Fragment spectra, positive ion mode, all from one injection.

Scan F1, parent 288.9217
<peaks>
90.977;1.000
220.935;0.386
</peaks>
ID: Likely inorganic or metal-containing ion. This scan alone may not settle the call. Elutes at 5.9 min.

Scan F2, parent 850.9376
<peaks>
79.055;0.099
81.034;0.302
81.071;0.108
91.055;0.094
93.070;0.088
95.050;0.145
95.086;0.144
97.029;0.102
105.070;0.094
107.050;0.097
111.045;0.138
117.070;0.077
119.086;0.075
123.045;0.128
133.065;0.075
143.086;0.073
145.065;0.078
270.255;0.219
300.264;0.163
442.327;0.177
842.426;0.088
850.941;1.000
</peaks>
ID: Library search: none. No confident formula. Small ions: 143.086 C11H11+, 123.045 C7H7O2+, 119.086 C9H11+, 117.070 C9H9+, 111.045 C6H7O2+, 107.050 C7H7O+, 105.070 C8H9+, 97.029 C5H5O2+, 95.086 C7H11+, 95.050 C6H7O+, 93.070 C7H9+, 91.055 C7H7+, 81.071 C6H9+, 81.034 C5H5O+, 79.055 C6H7+. Commonly read as 91.055 (benzyl or tropylium), though other structures fit. Elutes at 6.1 min.

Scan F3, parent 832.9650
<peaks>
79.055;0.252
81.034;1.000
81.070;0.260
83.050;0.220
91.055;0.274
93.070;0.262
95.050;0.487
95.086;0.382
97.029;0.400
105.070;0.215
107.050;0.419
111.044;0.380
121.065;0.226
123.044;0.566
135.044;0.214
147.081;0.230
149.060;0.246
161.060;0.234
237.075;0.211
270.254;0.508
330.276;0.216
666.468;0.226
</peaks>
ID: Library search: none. No confident formula. Small ions: 147.081 C10H11O+, 123.044 C7H7O2+, 121.065 C8H9O+, 111.044 C6H7O2+, 107.050 C7H7O+, 105.070 C8H9+, 97.029 C5H5O2+, 95.086 C7H11+, 95.050 C6H7O+, 93.070 C7H9+, 91.055 C7H7+, 83.050 C5H7O+, 81.070 C6H9+, 81.034 C5H5O+, 79.055 C6H7+. Commonly read as 91.055 (benzyl or tropylium), though other structures fit. Elutes at 6.1 min.

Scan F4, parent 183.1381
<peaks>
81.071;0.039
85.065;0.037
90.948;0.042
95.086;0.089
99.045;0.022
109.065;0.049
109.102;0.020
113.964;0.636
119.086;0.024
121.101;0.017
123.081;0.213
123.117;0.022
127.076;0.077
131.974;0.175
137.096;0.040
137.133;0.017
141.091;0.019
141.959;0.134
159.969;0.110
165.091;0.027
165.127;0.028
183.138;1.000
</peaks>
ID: C11H19O2+; most likely C11H18O2 as [M+H]+. No structure assigned. Elutes at 6.4 min.

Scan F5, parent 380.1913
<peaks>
87.045;1.000 C4H7O2+
97.065;0.062 C6H9O+
99.045;0.048 C5H7O2+
101.060;0.039
105.055;0.233 C4H9O3+
111.081;0.027
113.060;0.029
123.081;0.034
155.070;0.746 C8H11O3+
173.081;0.466 C8H13O4+
191.091;0.297 C8H15O5+
241.107;0.057
259.118;0.318 C12H19O6+
277.128;0.133 C12H21O7+
</peaks>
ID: Tentatively CC(O)CC(=O)OC(C)CC(=O)OC(C)CC(=O)OC(C)CC(=O)O or a related isomer (C16H26O9, [M+NH4]+). Likely class: Carboxylic acids and derivatives. Elutes at 6.2 min.
Ranked candidates for C16H26O9 [M+NH4]+: CC(O)CC(=O)OC(C)CC(=O)OC(C)CC(=O)OC(C)CC(=O)O, p=0.33; other, p=0.67

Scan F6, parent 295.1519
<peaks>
90.977;0.531
95.086;0.070 C7H11+
97.066;0.063 C6H9O+
109.065;0.064 C7H9O+
113.060;0.095 C6H9O2+
121.102;0.049 C9H13+
123.042;0.067 C5H8NaO2+
123.081;0.252 C8H11O+
137.097;0.051 C9H13O+
139.075;0.068 C8H11O2+
158.964;0.297
159.118;0.056 C12H15+
177.091;0.048 C11H13O2+
179.107;0.057 C11H15O2+
181.085;0.057 C8H14NaO3+
209.119;0.050
235.132;0.060
237.110;0.437 C11H18NaO4+ (loss of C3H6O)
277.143;0.075 C14H22NaO4+ (loss of H2O)
277.181;0.055
278.140;0.083
295.153;1.000 C14H24NaO5+ (precursor)
</peaks>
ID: Tentative composition C14H24NaO5+. The call may need more than this one scan. Elutes at 6.6 min.

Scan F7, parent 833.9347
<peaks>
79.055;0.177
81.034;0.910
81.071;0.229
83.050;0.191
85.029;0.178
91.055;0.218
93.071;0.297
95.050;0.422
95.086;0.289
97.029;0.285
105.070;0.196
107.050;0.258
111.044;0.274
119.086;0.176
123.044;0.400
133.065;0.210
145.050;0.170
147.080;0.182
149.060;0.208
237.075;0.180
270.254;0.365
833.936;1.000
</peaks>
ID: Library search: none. No confident formula. Small ions: 145.050 C6H9O4+, 123.044 C7H7O2+, 119.086 C9H11+, 111.044 C6H7O2+, 107.050 C7H7O+, 105.070 C8H9+, 97.029 C5H5O2+, 95.086 C7H11+, 95.050 C6H7O+, 93.071 C7H9+, 91.055 C7H7+, 85.029 C4H5O2+, 83.050 C5H7O+, 81.071 C6H9+, 81.034 C5H5O+, 79.055 C6H7+. Commonly read as 91.055 (benzyl or tropylium), though other structures fit. Elutes at 6.2 min.

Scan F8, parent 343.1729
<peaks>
80.024;0.069
95.047;0.094 C4H8NaO+
95.086;0.071 C7H11+
97.066;0.084 C6H9O+
105.035;0.109 C7H5O+
113.060;0.084 C6H9O2+
123.042;0.600 C5H8NaO2+
123.081;0.112 C8H11O+
131.107;0.752 C7H15O2+
135.081;0.078 C9H11O+
137.057;0.490 C6H10NaO2+
138.066;0.148
139.037;0.128 C5H8NaO3+
163.076;0.101 C10H11O2+
165.054;0.114 C7H10NaO3+
179.106;0.147 C9H16NaO2+
181.084;0.462 C8H14NaO3+
183.063;0.410 C7H12NaO4+
211.094;0.318 C9H16NaO4+
213.089;0.265
255.120;0.685 C11H20NaO5+ (loss of C4H8O2)
343.174;1.000 C15H28NaO7+ (precursor)
</peaks>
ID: Tentative composition C15H28NaO7+. Elutes at 6.6 min.

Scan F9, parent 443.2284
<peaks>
90.977;0.015
97.066;0.016 C6H9O+
123.042;0.086
123.081;0.019 C8H11O+
135.081;0.042 C9H11O+
137.058;0.035
145.065;0.013 C10H9O+
161.096;0.039 C11H13O+
173.096;0.127 C12H13O+
181.083;0.031 C5H13N2O5+
183.063;0.023
195.100;0.016
197.079;0.028
211.095;0.021
216.102;0.023 C13H14NO2+
223.095;0.015
234.112;0.172 C13H16NO3+
255.120;0.027
369.187;0.015
401.205;0.029
426.203;0.052 C23H28N3O5+ (loss of NH3)
443.229;1.000 C23H31N4O5+ (precursor)
</peaks>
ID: C23H31N4O5+; most likely C23H30N4O5 as [M+H]+. No structure assigned. Elutes at 6.5 min.

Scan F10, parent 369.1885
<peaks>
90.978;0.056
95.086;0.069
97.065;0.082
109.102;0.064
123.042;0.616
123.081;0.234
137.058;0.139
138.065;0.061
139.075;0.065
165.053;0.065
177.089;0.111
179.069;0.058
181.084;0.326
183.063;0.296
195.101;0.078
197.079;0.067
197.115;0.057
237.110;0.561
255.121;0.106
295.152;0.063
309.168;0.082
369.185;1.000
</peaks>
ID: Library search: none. Candidate ion formulas, none certain: C17H30NaO7+ (score 0.20, explains 96%). Precursor loses C2H4O2 to 309.168. Small ions: 123.081 C8H11O+, 109.102 C8H13+, 97.065 C6H9O+, 95.086 C7H11+. Elutes at 6.8 min.

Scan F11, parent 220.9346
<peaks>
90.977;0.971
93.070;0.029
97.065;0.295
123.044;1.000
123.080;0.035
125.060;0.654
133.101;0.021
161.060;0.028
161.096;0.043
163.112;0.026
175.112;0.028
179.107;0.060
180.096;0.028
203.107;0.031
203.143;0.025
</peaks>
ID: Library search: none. No confident formula. Elutes at 6.5 min.

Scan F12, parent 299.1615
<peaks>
83.086;0.336 C6H11+
95.086;0.043 C7H11+
97.065;0.055 C6H9O+
98.985;0.181 H4O4P+
99.044;0.025
101.097;0.381 C6H13O+
109.065;0.028
109.101;0.028
111.044;0.024
111.081;0.075 C7H11O+
113.060;0.102 C6H9O2+
123.081;0.115 C8H11O+
125.000;0.051 C2H6O4P+
125.096;0.058 C8H13O+
137.096;0.029
143.010;0.164 C2H8O5P+
153.091;0.033
165.091;0.028
199.073;1.000 C6H16O5P+
245.155;0.028
263.164;0.030
299.161;0.387 C12H28O6P+ (precursor)
</peaks>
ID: [M+H]+ of C12H27O6P; best candidate, uncertain: Bis(2-butoxyethyl) hydrogen phosphate, CCCCOCCOP(=O)(O)OCCOCCCC. Likely class: Organic phosphoric acids and derivatives. Elutes at 6.1 min.
Ranked candidates for C12H27O6P [M+H]+: Bis(2-butoxyethyl) hydrogen phosphate, CCCCOCCOP(=O)(O)OCCOCCCC, p=0.58; other, p=0.42

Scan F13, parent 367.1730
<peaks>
90.977;0.147
97.065;0.115 C6H9O+
109.065;0.078 C7H9O+
115.076;0.072 C6H11O2+
117.091;0.216 C6H13O2+
123.042;0.232 C5H8NaO2+
123.081;0.162 C8H11O+
137.058;0.071 C6H10NaO2+
163.074;0.111 C8H12NaO2+
179.069;0.086 C8H12NaO3+
181.084;0.144 C8H14NaO3+
193.084;0.093 C9H14NaO3+
221.115;0.087 C11H18NaO3+
231.061;0.133
235.130;0.085 C12H20NaO3+
237.110;0.109 C11H18NaO4+
293.136;0.083 C14H22NaO5+ (loss of C3H6O2)
307.152;0.162 C15H24NaO5+ (loss of C2H4O2)
309.132;0.085 C14H22NaO6+ (loss of C3H6O)
309.167;0.071
349.162;0.108 C17H26NaO6+ (loss of H2O)
367.172;1.000 C17H28NaO7+ (precursor)
</peaks>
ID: Tentative composition C17H28NaO7+. The call may need more than this one scan. Elutes at 6.4 min.

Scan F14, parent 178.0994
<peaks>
79.055;0.040 C6H7+ (loss of C2H10ClNO)
81.071;0.036 C6H9+ (loss of C2H8ClNO)
83.050;0.023
83.086;0.407 C6H11+ (loss of C2H6ClNO)
84.081;0.017
86.061;0.091 C4H8NO+ (loss of C4H9Cl)
88.022;0.024
88.076;0.014
91.055;0.054
97.102;0.602 C7H13+ (loss of CH4ClNO)
100.076;0.076 C5H10NO+ (loss of C3H7Cl)
100.113;0.103 C6H14N+ (loss of C2H3ClO)
107.086;0.075
119.050;0.052
119.086;0.026
125.096;0.314
142.123;0.092 C8H16NO+ (loss of HCl)
178.099;1.000 C8H17ClNO+ (precursor)
</peaks>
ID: [M+H]+ of C8H16ClNO; best candidate, uncertain: 8-chlorooctanamide, NC(=O)CCCCCCCCl. Likely class: Fatty Acyls. Elutes at 6.5 min.
Ranked candidates for C8H16ClNO [M+H]+: 8-chlorooctanamide, NC(=O)CCCCCCCCl, p=0.64; other, p=0.36

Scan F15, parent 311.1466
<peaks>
95.086;0.119 C7H11+
97.065;0.112 C6H9O+
101.060;0.086 C5H9O2+
107.086;0.122 C8H11+
109.065;0.118 C7H9O+
109.102;0.100 C8H13+
111.081;0.126 C7H11O+
113.060;0.104 C6H9O2+
121.102;0.112 C9H13+
123.042;0.593 C5H8NaO2+
123.081;0.412 C8H11O+
125.060;0.094 C7H9O2+
135.081;0.122 C9H11O+
137.058;0.255 C6H10NaO2+
137.096;0.104 C9H13O+
139.075;0.150 C8H11O2+
181.084;0.198 C8H14NaO3+
195.101;0.086 C11H15O3+
197.079;0.157 C8H14NaO4+
237.110;0.321 C11H18NaO4+ (loss of C3H6O2)
251.162;0.093
311.147;1.000 C14H24NaO6+ (precursor)
</peaks>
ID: Tentative composition C14H24NaO6+. Elutes at 6.3 min.

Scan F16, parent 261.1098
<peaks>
83.050;0.023
95.086;0.032
97.065;0.021
99.044;0.023
105.070;0.028
119.086;0.037
121.102;0.024
123.042;1.000 C5H8NaO2+
123.080;0.050 C8H11O+
125.060;0.024
135.080;0.024
149.023;0.066 C8H5O3+
161.133;0.041
163.075;0.024
189.213;0.023
201.088;0.113 C11H14NaO2+ (loss of C2H4O2)
203.068;0.626 C10H12NaO3+ (loss of C3H6O)
212.164;0.075
243.139;0.025
243.251;0.058
261.109;0.753 C13H18NaO4+ (precursor)
</peaks>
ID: C13H18NaO4+; most likely C13H18O4 as [M+Na]+. No structure assigned. Elutes at 6.6 min.

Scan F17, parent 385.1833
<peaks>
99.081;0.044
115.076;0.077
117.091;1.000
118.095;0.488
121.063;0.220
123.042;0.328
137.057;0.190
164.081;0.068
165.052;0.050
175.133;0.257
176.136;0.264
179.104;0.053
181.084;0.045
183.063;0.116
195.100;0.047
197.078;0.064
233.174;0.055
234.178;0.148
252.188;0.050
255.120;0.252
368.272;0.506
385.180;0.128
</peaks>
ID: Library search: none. No confident formula. Small ions: 117.091 C6H13O2+, 115.076 C6H11O2+. Elutes at 6.3 min.

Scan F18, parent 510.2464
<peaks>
123.067;0.007
127.073;0.038
135.081;0.017 C9H11O+
137.060;0.008 C8H9O2+
139.073;0.127
140.081;0.017
145.101;0.008 C11H13+
147.081;0.010 C10H11O+
151.073;0.030
153.089;0.012
155.085;0.009 C12H11+
161.096;0.016 C11H13O+
165.089;0.059
173.096;0.056 C12H13O+
183.099;0.182
234.113;0.068 C13H16NO3+
240.157;0.007
351.218;0.007
423.923;0.007
477.580;0.007
492.237;0.046 C25H30N7O4+ (loss of H2O)
510.246;1.000 C25H32N7O5+ (precursor)
</peaks>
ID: Tentative composition C25H32N7O5+. Elutes at 6.5 min.
Ranked candidates for C25H31N7O5 [M+H]+: CC(C)(c1ccc(OCC(O)CNc2nc(N)nc(N)n2)cc1)c1ccc(OCC2CNC(=O)O2)cc1 (in silico), p=0.19; other, p=0.81

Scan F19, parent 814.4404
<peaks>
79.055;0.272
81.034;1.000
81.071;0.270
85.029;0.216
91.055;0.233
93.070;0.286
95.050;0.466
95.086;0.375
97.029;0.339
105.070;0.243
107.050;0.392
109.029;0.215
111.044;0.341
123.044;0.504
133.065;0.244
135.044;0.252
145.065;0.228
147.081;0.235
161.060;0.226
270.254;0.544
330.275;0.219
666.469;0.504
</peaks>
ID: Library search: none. No confident formula. Small ions: 123.044 C7H7O2+, 111.044 C6H7O2+, 109.029 C6H5O2+, 107.050 C7H7O+, 105.070 C8H9+, 97.029 C5H5O2+, 95.086 C7H11+, 95.050 C6H7O+, 93.070 C7H9+, 91.055 C7H7+, 85.029 C4H5O2+, 81.071 C6H9+, 81.034 C5H5O+, 79.055 C6H7+. Commonly read as 91.055 (benzyl or tropylium), though other structures fit. Elutes at 6.1 min.

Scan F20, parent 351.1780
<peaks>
90.977;0.123
101.060;0.026 C5H9O2+
111.081;0.052 C7H11O+
123.042;0.156 C5H8NaO2+
123.080;0.073 C8H11O+
124.074;0.025
135.081;0.032 C9H11O+
137.096;0.031 C9H13O+
139.076;0.030 C8H11O2+
163.074;0.046 C8H12NaO2+
179.069;0.062 C8H12NaO3+
181.084;0.108 C8H14NaO3+
193.084;0.040 C9H14NaO3+
221.115;0.033 C11H18NaO3+
233.115;0.031 C12H18NaO3+
237.110;0.055 C11H18NaO4+
277.141;0.050 C14H22NaO4+ (loss of C3H6O2)
291.156;0.180
293.136;0.130 C14H22NaO5+ (loss of C3H6O)
293.169;0.032
333.169;0.043 C17H26NaO5+ (loss of H2O)
351.178;1.000 C17H28NaO6+ (precursor)
</peaks>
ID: Tentative composition C17H28NaO6+. Elutes at 6.5 min.

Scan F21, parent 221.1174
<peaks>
90.977;0.633
93.070;0.030
97.065;0.279 C6H9O+
123.044;1.000 C7H7O2+ (loss of C6H10O)
123.080;0.025
125.060;0.645 C7H9O2+ (loss of C6H8O)
161.059;0.021
161.096;0.039
179.107;0.059 C11H15O2+ (loss of C2H2O)
203.107;0.022
221.117;0.106 C13H17O3+ (precursor)
</peaks>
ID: C13H17O3+; most likely C13H16O3 as [M+H]+. No structure assigned. Elutes at 6.6 min.
Ranked candidates for C13H16O3 [M+H]+: 2-(2,5-dimethylfuran-3-carbonyl)cyclohexan-1-one, Cc1cc(C(=O)C2CCCCC2=O)c(C)o1, p=0.17; other, p=0.83

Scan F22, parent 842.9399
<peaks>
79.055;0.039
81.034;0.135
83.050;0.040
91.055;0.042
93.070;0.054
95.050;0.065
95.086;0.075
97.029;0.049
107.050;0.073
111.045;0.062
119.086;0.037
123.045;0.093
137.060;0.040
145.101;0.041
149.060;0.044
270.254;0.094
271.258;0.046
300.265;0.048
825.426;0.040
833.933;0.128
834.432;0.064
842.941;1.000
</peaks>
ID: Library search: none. No confident formula. Small ions: 145.101 C11H13+, 137.060 C8H9O2+, 123.045 C7H7O2+, 119.086 C9H11+, 111.045 C6H7O2+, 107.050 C7H7O+, 97.029 C5H5O2+, 95.086 C7H11+, 95.050 C6H7O+, 93.070 C7H9+, 91.055 C7H7+, 83.050 C5H7O+, 81.034 C5H5O+, 79.055 C6H7+. Commonly read as 91.055 (benzyl or tropylium), though other structures fit. Elutes at 6.1 min.

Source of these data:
MS platform: Q Exactive
Study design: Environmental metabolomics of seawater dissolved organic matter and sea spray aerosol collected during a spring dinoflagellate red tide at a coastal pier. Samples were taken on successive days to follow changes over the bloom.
Method: positive mode
Run type: blank
Data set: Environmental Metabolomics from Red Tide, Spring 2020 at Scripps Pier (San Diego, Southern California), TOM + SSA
